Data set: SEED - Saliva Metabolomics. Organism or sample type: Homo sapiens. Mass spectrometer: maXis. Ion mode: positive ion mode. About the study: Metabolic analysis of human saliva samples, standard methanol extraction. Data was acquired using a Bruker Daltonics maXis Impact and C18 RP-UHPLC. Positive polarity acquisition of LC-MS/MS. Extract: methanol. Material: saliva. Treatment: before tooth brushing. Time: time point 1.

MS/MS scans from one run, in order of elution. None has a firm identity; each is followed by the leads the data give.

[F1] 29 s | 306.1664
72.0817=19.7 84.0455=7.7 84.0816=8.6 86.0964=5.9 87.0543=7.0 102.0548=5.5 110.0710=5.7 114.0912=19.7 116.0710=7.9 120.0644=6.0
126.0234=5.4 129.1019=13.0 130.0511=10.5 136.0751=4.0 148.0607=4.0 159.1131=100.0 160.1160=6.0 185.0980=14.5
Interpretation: Candidate ion formulas, none certain: C12H24N3O6+ (57% of fragment height). Low-mass fragments fit 116.0710 C5H10NO2+, 110.0710 C5H8N3+, 102.0548 C4H8NO2+, 86.0964 C5H12N+, 84.0816 C5H10N+, 72.0817 C4H10N+.

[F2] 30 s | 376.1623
83.0610=4.9(C4H7N2+) 84.0450=11.2(C4H6NO+) 93.0448=4.4(C5H5N2+) 102.0547=4.6(C4H8NO2+) 110.0716=100.0(C5H8N3+) 111.0735=5.9 116.0713=8.9(C5H10NO2+) 122.0709=5.0(C6H8N3+) 129.0658=15.7(C5H9N2O2+) 129.1028=4.3(C6H13N2O+)
130.0708=5.1 150.0671=5.5(C7H8N3O+) 167.0927=15.9 183.1117=4.5 195.0870=14.5 213.0989=4.2(C8H13N4O3+ (loss of C9H9NO2)) 227.1039=3.7 376.1621=4.6(C17H22N5O5+ precursor)
Interpretation: Likely NC(Cc1cnc[nH]1)C(=O)NCC(=O)NC(Cc1ccc(O)cc1)C(=O)O or a close isomer (C17H21N5O5, [M+H]+). Estimated probability 0.80.
Structure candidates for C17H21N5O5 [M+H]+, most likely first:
  NC(Cc1cnc[nH]1)C(=O)NCC(=O)NC(Cc1ccc(O)cc1)C(=O)O 80%
  other 20%

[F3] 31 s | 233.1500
72.0814=12.2(C4H10N+ (loss of C6H11NO4)) 84.0432=5.7 84.0828=14.5 86.0964=43.2(C5H12N+ (loss of C5H9NO4)) 93.0456=14.1(C5H5N2+ (loss of C5H16O4)) 95.0589=11.0 103.0541=24.5(C8H7+ (loss of C2H14N2O4)) 110.0724=100.0 111.0742=5.4 112.0873=5.7
113.0364=5.5 120.0804=33.5(C8H10N+ (loss of C2H11NO4)) 129.1030=9.2(C6H13N2O+ (loss of C4H8O3)) 138.0491=17.3 156.0762=10.3 170.9173=6.3 174.0900=21.4 188.9292=6.6
Interpretation: Tentative composition C10H21N2O4+. Likely class: Carboxylic acids and derivatives. Estimated probability 0.83.

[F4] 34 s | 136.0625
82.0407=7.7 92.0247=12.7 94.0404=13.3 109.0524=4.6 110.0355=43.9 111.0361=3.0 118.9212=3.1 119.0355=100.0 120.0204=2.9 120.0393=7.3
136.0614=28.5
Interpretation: Losses from the precursor: NH3 to 119.0355. Low-mass fragments fit 119.0355 C5H3N4+, 94.0404 C4H4N3+, 92.0247 C4H2N3+.

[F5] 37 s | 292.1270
70.0661=3.7 84.0817=4.8(C5H10N+) 86.0968=4.7(C5H12N+) 98.0209=4.9(C2H5NNaO2+ (loss of C10H14N2O2)) 110.0687=3.4 127.0864=7.2(C6H11N2O+ (loss of C6H8NNaO3)) 128.1069=6.1(C7H14NO+ (loss of C5H5N2NaO3)) 129.1026=2.6 138.0536=7.7(C5H9NNaO2+ (loss of C7H10N2O2)) 155.0818=3.2
159.0284=18.7(C4H5N3O4+•) 177.0647=5.3(C7H10N2NaO2+ (loss of C5H9NO2)) 178.1226=8.1(C11H16NO+ (loss of CH3N2NaO3)) 195.0741=100.0(C7H12N2NaO3+ (loss of C5H7NO)) 196.0763=9.2 237.1600=11.7 238.1630=2.6 292.1270=35.6(C12H19N3NaO4+ precursor)
Interpretation: Tentatively Gly-Pro-Pro, NCC(=O)N1CCCC1C(=O)N1CCCC1C(=O)O or a related isomer (C12H19N3O4, [M+Na]+). Estimated probability 0.65.
Structure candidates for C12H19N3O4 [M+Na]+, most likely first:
  Gly-Pro-Pro, NCC(=O)N1CCCC1C(=O)N1CCCC1C(=O)O 65%
  Pro-Gly-Pro, O=C(NCC(=O)N1CCCC1C(=O)O)C1CCCN1 3%
  other 32%

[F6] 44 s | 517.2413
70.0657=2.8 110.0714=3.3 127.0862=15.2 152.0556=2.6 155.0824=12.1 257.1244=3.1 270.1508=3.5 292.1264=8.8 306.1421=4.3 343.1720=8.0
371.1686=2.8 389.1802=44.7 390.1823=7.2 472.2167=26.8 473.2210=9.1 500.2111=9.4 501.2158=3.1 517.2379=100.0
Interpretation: Low-mass fragments fit 155.0824 C7H11N2O2+, 110.0714 C5H8N3+, 70.0657 C4H8N+.

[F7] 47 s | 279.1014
70.0654=7.6(C4H8N+) 84.0453=49.6(C4H6NO+ (loss of C6H13NO4S)) 102.0549=4.7(C4H8NO2+ (loss of C6H11NO3S)) 103.0543=6.2(C8H7+ (loss of C2H12N2O5S)) 104.0532=22.1(C4H10NS+ (loss of C6H9NO5)) 110.0708=9.9 120.0812=100.0(C8H10N+ (loss of C2H9NO5S)) 127.0868=23.0(C6H11N2O+ (loss of C4H8O4S)) 130.0492=9.2 133.0318=49.3(C5H9O2S+ (loss of C5H10N2O3))
134.0389=4.6 150.0585=13.5(C5H12NO2S+ (loss of C5H7NO3)) 155.0827=21.4(C7H11N2O2+ (loss of C3H8O3S)) 156.0344=6.6 156.0763=4.4 168.0663=18.9(C8H10NO3+ (loss of C2H9NO2S)) 174.0454=4.6 214.1438=11.4
Interpretation: Tentatively gamma-Glutamylmethionine, CSCCC(NC(=O)CCC(N)C(=O)O)C(=O)O (C10H18N2O5S, [M+H]+). Estimated probability 0.51.
Structure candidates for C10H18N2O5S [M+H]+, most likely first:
  gamma-Glutamylmethionine, CSCCC(NC(=O)CCC(N)C(=O)O)C(=O)O 51%
  other 49%

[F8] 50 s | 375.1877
86.0967=92.5(C5H12N+) 130.0495=21.9(C5H8NO3+) 136.0397=48.0(C7H6NO2+) 138.0554=36.6(C7H8NO2+) 141.1024=19.5(C7H13N2O+) 148.0606=38.6(C5H10NO4+) 155.1188=17.9(C8H15N2O+) 164.0343=50.2(C8H6NO3+) 182.0450=42.7(C8H8NO4+ (loss of C7H19N3O3)) 183.1130=94.4(C9H15N2O2+ (loss of C6H12N2O5))
185.0560=86.5(C7H9N2O4+ (loss of C8H18N2O3)) 194.0828=20.8(C10H12NO3+ (loss of C5H15N3O4)) 203.0665=94.3(C7H11N2O5+ (loss of C8H16N2O2)) 211.1078=39.0(C10H15N2O3+ (loss of C5H12N2O4)) 228.0506=100.0(C9H10NO6+ (loss of C6H17N3O)) 228.1338=22.6 245.0767=73.3(C9H13N2O6+ (loss of C6H14N2O)) 262.1040=56.9(C9H16N3O6+ (loss of C6H11NO))
Interpretation: Tentatively Ile-Asn-Glu, CCC(C)C(N)C(=O)NC(CC(N)=O)C(=O)NC(CCC(=O)O)C(=O)O or a related isomer (C15H26N4O7, [M+H]+). Estimated probability 0.51.
Structure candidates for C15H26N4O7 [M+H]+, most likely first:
  Leu-Asn-Glu, CC(C)CC(N)C(=O)NC(CC(N)=O)C(=O)NC(CCC(=O)O)C(=O)O 7%
  Ile-Asn-Glu, CCC(C)C(N)C(=O)NC(CC(N)=O)C(=O)NC(CCC(=O)O)C(=O)O 6%
  other 87%
